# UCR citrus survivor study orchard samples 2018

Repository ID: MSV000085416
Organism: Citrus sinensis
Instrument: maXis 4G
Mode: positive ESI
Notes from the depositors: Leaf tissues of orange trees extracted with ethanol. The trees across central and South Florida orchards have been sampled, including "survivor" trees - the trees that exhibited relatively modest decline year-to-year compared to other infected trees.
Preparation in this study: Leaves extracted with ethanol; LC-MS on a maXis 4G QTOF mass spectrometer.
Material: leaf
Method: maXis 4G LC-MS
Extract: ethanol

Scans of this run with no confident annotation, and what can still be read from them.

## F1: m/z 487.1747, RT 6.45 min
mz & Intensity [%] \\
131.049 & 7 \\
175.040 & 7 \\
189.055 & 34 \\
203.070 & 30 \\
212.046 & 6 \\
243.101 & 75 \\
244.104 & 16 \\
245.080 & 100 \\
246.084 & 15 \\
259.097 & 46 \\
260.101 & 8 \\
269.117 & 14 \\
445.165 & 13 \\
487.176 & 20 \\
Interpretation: C29H27O7+; most likely C29H26O7 as [M+H]+. No structure assigned. (p = 0.88).
Peaks: 487.176 precursor; 445.165 C27H25O6+; 269.117 C17H17O3+; 259.097 C15H15O4+; 245.080 C14H13O4+; 243.101 C15H15O3+; 203.070 C12H11O3+; 189.055 C11H9O3+; 175.040 C10H7O3+; 131.049 C9H7O+

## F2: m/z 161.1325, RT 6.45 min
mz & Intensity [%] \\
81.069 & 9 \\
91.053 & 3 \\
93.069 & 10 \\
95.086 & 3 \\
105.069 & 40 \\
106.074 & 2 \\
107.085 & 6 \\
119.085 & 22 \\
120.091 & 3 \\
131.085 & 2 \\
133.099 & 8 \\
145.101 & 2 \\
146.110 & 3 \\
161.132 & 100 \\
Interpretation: Ion formula C12H17+; adduct and structure open. This scan alone may not settle the call. (p = 0.98).
Peaks: 145.101 C11H13+; 131.085 C10H11+; 119.085 C9H11+; 107.085 C8H11+; 105.069 C8H9+; 93.069 C7H9+; 81.069 C6H9+

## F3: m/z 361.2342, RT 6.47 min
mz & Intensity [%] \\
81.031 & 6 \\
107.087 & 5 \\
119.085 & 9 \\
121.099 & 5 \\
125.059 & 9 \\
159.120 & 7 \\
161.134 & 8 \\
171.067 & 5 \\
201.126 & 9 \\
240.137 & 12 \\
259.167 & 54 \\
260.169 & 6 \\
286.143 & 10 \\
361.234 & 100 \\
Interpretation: Best ion formula, uncertain: C20H34NaO4+. (p = 0.59).
Peaks: 361.234 precursor; 259.167 C15H24NaO2+; 201.126 C12H18NaO+; 125.059 C7H9O2+; 119.085 C9H11+; 81.031 C3H6NaO+

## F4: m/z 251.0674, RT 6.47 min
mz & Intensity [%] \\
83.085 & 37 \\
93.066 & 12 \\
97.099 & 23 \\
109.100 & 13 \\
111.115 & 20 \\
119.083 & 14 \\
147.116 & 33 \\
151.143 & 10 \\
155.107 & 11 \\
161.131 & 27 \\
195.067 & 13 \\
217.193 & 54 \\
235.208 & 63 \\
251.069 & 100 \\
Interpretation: Low-mass fragments fit 155.107 C9H15O2+, 83.085 C6H11+. Formula: undetermined. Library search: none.

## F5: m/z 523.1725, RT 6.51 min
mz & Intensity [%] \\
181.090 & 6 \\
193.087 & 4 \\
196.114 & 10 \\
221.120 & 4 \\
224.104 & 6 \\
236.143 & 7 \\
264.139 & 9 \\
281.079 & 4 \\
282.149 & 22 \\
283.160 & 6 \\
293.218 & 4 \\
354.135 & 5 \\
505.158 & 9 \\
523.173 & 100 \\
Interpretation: Candidate ion formulas, none certain: C22H32N2NaO9S+, score 0.72. Top candidate: [M+Na]+ of C22H32N2O9S. Under C22H32N2NaO9S+: assigned ions: 505.158 C22H30N2NaO8S+, 224.104 C13H15NNaO+, 221.120 C10H21O3S+, 196.114 C9H19NNaS+. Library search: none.

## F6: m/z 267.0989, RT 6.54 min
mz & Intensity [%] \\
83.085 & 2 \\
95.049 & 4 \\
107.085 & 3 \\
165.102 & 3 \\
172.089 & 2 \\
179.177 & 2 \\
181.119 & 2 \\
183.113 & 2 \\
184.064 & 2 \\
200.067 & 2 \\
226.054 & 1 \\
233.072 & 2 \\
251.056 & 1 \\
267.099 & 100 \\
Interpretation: Ion formula C15H16NaO3+; adduct and structure open. Another ion of the same compound would help confirm this.

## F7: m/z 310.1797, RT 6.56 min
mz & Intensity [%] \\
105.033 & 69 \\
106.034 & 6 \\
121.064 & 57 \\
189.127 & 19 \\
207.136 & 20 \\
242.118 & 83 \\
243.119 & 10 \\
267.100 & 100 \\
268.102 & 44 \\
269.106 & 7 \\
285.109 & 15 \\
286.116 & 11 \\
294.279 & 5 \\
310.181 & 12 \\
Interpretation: Ion formula C20H24NO2+; adduct and structure open. Likely class: Benzene and substituted derivatives. (p = 0.96).
Peaks: 310.181 precursor; 242.118 C15H16NO2+; 189.127 C13H17O+; 121.064 C8H9O+; 105.033 C7H5O+

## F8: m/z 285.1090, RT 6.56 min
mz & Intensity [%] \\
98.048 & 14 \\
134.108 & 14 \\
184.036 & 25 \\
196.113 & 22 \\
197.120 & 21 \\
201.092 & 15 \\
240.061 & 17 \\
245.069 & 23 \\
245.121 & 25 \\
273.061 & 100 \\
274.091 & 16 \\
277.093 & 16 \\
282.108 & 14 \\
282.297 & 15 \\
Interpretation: Best ion formula, uncertain: C15H18NaO4+. This scan alone may not settle the call. Some main peaks are unassigned, so the spectrum may be mixed.

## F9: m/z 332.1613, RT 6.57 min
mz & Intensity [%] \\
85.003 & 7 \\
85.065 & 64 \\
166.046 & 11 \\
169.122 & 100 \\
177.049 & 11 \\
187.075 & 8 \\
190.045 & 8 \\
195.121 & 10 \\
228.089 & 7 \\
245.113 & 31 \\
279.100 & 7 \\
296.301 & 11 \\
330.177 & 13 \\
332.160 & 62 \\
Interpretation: C20H23NNaO2+; most likely C20H23NO2 as [M+Na]+. No structure assigned. Another ion of the same compound would help confirm this. (p = 0.82).
Peaks: 332.160 precursor; 187.075 C12H11O2+; 169.122 C10H17O2+; 85.065 C5H9O+

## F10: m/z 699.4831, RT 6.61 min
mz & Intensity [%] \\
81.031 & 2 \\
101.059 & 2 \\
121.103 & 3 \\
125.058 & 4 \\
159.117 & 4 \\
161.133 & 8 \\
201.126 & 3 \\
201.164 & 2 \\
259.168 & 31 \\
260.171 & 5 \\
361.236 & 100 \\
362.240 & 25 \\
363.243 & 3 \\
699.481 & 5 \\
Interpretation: Best ion formula, uncertain: C40H68NaO8+. (p = 0.85).
Peaks: 699.481 precursor; 161.133 C12H17+; 159.117 C12H15+

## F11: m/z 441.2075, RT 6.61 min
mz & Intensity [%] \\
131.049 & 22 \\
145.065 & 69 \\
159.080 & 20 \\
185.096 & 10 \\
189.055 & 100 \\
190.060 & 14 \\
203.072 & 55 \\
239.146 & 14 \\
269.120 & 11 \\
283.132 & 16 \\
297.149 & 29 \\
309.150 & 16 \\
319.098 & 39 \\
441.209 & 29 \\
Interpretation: Reads as calcium adduct ion (CaC17H39NO7S+). (p = 0.61)

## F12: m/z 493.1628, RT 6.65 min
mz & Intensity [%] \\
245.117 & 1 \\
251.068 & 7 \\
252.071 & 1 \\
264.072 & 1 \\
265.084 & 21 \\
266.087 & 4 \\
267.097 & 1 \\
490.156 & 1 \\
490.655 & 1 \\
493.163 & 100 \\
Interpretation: C29H26NaO6+; most likely C29H26O6 as [M+Na]+. No structure assigned. (p = 0.82).
Peaks: 493.163 precursor; 265.084 C15H14NaO3+; 251.068 C14H12NaO3+

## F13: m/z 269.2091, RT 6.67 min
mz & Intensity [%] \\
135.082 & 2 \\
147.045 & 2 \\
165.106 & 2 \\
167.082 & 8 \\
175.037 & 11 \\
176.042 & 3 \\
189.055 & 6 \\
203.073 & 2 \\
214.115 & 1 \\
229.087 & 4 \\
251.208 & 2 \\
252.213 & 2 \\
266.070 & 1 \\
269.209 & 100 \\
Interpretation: Best ion formula, uncertain: C14H30NaO3+. Another ion of the same compound would help confirm this.

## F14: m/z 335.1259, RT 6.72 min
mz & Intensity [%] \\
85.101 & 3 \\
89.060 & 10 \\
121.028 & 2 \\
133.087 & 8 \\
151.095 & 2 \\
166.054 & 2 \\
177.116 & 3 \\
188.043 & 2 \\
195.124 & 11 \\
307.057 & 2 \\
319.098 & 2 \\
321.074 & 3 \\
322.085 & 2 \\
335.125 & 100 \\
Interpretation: Best ion formula, uncertain: C19H20NaO4+. Another ion of the same compound would help confirm this.

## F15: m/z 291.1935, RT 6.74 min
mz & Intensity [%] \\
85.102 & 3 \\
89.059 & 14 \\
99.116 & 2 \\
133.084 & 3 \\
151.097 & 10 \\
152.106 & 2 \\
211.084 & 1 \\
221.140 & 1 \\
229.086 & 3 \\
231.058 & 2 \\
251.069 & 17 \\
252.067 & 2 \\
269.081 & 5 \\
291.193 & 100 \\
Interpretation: Low-mass fragments fit 89.059 C4H9O2+, 85.102 C6H13+. Commonly read as 89.059 (polyethylene glycol unit), though other structures fit. Formula: undetermined. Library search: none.

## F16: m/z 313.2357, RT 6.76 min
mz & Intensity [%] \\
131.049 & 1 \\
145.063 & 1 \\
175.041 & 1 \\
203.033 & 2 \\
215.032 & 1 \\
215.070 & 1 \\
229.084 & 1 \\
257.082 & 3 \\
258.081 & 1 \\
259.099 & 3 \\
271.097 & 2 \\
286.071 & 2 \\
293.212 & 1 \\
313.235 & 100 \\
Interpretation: Best ion formula, uncertain: C16H34NaO4+. Another ion of the same compound would help confirm this.

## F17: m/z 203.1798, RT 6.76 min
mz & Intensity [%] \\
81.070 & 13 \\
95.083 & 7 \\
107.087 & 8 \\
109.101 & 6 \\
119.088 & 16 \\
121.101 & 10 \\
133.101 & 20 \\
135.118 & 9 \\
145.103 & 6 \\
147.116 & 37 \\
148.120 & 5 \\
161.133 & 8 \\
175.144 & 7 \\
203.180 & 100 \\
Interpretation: C15H23+; most likely C15H24O as [M+H-H2O]+. No structure assigned. This scan alone may not settle the call. (p = 0.78).
Peaks: 203.180 precursor; 161.133 C12H17+; 147.116 C11H15+; 133.101 C10H13+; 121.101 C9H13+; 109.101 C8H13+; 81.070 C6H9+
Possible structures for C15H24O [M+H-H2O]+ (probability): CC1=C2C=C(C(C)C)CCC2(C)C(O)CC1 (0.15); CC(C)C1=CC2=C(CCC2(C)O)C(C)CC1 (0.10); none of these (0.75)

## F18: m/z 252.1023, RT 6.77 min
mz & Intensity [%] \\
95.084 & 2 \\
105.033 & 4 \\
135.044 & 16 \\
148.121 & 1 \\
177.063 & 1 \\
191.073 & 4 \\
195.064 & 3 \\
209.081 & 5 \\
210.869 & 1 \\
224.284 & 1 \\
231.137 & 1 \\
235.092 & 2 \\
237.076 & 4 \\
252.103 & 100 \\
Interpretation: Formula: undetermined. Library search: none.

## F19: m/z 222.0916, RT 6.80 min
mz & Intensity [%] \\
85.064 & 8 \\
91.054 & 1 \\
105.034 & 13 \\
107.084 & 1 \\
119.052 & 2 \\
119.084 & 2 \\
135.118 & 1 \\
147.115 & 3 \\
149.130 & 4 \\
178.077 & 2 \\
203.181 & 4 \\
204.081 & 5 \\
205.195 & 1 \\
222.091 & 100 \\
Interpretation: C15H12NO+; most likely C15H11NO as [M+H]+. No structure assigned.

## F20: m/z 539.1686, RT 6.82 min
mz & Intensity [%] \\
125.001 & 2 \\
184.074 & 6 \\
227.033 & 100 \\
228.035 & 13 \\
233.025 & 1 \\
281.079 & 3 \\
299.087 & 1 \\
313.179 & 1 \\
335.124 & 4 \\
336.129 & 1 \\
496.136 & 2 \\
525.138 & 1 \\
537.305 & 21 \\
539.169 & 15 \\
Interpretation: Ion formula C30H28NaO8+; adduct and structure open. This scan alone may not settle the call. (p = 0.95).
Peaks: 539.169 precursor; 335.124 C19H20NaO4+; 227.033 C13H7O4+

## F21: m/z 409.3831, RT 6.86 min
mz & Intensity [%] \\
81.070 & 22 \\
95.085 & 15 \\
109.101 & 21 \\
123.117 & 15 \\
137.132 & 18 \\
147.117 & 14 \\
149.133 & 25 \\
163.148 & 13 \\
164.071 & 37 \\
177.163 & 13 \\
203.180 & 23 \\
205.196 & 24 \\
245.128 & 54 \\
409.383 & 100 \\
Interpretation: Best ion formula, uncertain: C30H49+. (p = 0.86).
Peaks: 409.383 precursor; 205.196 C15H25+; 203.180 C15H23+; 177.163 C13H21+; 163.148 C12H19+; 149.133 C11H17+; 147.117 C11H15+; 137.132 C10H17+; 123.117 C9H15+; 109.101 C8H13+; 95.085 C7H11+; 81.070 C6H9+

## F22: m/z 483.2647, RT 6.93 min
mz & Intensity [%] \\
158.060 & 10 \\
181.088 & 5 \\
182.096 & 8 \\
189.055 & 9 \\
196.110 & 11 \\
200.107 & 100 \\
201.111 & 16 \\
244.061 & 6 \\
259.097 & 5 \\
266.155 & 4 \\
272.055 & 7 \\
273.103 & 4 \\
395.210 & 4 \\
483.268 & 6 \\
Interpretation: Candidate ion formulas, none certain: C23H39N4O5S+, score 0.08. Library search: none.

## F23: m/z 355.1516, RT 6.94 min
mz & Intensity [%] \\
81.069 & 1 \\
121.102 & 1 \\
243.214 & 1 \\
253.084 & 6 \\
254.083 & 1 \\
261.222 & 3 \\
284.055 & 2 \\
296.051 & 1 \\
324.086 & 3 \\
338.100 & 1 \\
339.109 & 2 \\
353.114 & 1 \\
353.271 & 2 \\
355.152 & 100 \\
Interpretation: Best ion formula, uncertain: C19H24NaO5+.

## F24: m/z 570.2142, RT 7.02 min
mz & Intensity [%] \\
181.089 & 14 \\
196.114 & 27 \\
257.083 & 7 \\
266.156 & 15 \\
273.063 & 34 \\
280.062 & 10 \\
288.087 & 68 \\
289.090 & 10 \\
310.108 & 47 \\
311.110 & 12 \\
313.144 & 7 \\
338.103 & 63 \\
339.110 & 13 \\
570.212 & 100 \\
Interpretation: Best ion formula, uncertain: C31H34F2NO5S+. This scan alone may not settle the call. (p = 0.62).
Peaks: 570.212 precursor; 181.089 C7H17O3S+
Possible structures for C31H33F2NO5S [M+H]+ (probability): CCOC(=O)Cc1ccc(C)cc1OCc1cc(-c2ccnc(CCS(=O)C(C)(C)C)c2F)c2occc2c1F (0.21); none of these (0.79)

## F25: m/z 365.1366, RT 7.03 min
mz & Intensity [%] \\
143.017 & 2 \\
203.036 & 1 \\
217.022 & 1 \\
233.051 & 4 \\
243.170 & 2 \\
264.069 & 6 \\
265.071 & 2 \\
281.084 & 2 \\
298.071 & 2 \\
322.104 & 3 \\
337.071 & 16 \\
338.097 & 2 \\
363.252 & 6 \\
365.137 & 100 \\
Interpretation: Ion formula C20H22NaO5+; adduct and structure open. Another ion of the same compound would help confirm this.

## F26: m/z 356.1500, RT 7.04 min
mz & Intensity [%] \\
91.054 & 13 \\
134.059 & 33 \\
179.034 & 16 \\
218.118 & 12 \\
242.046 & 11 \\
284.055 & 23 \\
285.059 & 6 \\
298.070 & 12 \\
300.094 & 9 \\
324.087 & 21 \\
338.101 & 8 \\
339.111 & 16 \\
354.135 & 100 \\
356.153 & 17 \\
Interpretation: Likely metal adduct ion. (p = 0.51)

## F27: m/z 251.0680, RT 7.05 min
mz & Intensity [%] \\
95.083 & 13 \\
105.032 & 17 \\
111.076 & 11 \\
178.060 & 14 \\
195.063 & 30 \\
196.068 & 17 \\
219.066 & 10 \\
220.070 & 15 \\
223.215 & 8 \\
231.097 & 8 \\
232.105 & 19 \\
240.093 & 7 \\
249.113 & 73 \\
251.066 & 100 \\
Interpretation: Best ion formula, uncertain: C14H12NaO3+.

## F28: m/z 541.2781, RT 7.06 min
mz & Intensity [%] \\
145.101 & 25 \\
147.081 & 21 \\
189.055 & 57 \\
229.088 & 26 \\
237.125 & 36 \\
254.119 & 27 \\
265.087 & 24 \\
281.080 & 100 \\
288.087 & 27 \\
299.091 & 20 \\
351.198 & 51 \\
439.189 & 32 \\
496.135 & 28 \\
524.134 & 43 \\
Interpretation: Best ion formula, uncertain: C29H42NaO8+. (p = 0.60).
Peaks: 299.091 C17H15O5+; 265.087 C17H13O3+; 237.125 C15H18NaO+; 189.055 C11H9O3+; 147.081 C10H11O+; 145.101 C11H13+

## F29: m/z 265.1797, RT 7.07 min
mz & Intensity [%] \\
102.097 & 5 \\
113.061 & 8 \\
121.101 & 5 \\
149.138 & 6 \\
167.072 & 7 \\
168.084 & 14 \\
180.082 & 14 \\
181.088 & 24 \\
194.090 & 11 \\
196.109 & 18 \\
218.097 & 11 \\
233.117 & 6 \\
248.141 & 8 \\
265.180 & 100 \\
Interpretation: Best ion formula, uncertain: C16H25O3+.
